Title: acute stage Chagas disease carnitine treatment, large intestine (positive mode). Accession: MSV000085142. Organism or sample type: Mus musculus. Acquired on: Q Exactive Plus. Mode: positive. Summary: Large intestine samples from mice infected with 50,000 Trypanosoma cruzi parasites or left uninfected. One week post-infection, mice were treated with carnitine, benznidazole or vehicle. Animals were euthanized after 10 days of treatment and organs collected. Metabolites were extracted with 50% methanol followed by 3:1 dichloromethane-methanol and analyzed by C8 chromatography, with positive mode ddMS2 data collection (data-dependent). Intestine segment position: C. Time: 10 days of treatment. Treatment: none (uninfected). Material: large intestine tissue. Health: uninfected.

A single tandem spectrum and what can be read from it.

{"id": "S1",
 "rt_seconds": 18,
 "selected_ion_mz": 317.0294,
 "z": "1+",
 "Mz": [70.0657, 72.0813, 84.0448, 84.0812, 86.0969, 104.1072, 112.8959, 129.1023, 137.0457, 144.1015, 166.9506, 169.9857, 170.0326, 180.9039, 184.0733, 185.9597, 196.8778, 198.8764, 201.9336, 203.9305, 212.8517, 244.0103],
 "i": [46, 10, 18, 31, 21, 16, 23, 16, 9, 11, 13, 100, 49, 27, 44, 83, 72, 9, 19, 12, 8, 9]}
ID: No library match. Formula: undetermined. Low-mass fragments fit 104.1072 C5H14NO+, 86.0969 C5H12N+, 84.0812 C5H10N+, 84.0448 C4H6NO+, 72.0813 C4H10N+, 70.0657 C4H8N+. Commonly read as 104.1072 (choline), 84.0812 (lysine or pipecolate immonium), 84.0448 (glutamate or glutamine fragment), though other structures fit.
